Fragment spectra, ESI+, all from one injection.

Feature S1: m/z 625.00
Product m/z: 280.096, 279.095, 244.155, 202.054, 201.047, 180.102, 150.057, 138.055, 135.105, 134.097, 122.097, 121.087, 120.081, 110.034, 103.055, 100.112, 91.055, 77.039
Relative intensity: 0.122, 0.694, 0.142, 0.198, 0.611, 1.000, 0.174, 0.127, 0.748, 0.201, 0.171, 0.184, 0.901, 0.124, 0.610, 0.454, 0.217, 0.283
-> Likely inorganic or metal-containing ion. A better scan would help confirm this. Confidence 0.78. RT 78 s.

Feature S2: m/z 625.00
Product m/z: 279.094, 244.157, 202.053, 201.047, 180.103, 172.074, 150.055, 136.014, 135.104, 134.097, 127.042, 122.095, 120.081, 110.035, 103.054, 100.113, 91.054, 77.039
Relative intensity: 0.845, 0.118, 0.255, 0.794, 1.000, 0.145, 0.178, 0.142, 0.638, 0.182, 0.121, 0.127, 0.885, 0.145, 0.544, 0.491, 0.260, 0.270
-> Likely inorganic or metal-containing ion. A better scan would help confirm this. Confidence 0.78. RT 78 s.

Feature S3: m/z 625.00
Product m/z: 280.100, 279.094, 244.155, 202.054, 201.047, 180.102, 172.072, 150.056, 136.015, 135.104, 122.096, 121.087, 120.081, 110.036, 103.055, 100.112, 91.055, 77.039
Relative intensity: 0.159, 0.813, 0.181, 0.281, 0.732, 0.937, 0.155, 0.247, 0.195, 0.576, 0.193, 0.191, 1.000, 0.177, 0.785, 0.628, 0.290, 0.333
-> Likely inorganic or metal-containing ion. A better scan would help confirm this. Confidence 0.78. RT 78 s.

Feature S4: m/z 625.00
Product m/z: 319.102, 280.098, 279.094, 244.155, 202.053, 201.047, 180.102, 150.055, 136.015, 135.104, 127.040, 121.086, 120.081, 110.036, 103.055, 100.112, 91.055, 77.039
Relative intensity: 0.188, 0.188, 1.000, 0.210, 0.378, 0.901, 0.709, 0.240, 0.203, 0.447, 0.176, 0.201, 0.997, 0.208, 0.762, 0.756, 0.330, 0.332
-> Likely inorganic or metal-containing ion. A better scan would help confirm this. Confidence 0.78. RT 78 s.

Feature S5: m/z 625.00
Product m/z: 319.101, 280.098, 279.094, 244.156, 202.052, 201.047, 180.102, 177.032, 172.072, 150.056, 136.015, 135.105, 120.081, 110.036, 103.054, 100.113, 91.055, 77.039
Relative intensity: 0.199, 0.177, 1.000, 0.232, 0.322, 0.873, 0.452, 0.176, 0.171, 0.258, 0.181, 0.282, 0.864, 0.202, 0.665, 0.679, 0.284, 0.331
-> Likely inorganic or metal-containing ion. A better scan would help confirm this. Confidence 0.78. RT 79 s.

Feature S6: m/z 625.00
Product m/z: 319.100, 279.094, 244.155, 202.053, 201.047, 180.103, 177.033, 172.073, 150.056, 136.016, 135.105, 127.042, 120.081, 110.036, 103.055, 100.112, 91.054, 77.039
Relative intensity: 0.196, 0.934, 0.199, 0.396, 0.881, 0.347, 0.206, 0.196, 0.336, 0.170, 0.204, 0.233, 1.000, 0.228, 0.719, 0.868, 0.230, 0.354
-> Likely inorganic or metal-containing ion. A better scan would help confirm this. Confidence 0.78. RT 79 s.

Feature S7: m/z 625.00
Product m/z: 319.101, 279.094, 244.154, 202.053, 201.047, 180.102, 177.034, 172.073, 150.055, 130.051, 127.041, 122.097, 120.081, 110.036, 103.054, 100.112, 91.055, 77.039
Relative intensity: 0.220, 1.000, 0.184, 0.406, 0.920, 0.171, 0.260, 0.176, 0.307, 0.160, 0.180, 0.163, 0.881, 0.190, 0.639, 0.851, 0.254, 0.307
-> Likely inorganic or metal-containing ion. A better scan would help confirm this. Confidence 0.78. RT 79 s.

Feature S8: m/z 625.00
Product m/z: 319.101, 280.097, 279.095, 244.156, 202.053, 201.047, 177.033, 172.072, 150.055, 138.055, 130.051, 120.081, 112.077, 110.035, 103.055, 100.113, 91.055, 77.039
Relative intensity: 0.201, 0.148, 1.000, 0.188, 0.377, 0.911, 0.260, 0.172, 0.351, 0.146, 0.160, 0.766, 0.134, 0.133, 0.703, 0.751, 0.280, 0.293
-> Likely inorganic or metal-containing ion. A better scan would help confirm this. Confidence 0.78. RT 79 s.

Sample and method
Source given for the study: cover crops
Preparation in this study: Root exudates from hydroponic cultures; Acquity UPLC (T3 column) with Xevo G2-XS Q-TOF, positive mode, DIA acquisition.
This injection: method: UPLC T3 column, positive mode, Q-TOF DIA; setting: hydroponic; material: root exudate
Title: CoverCrop RootExudates LCMS/MS DIA
Tags: cover crops, root exudates
Accession: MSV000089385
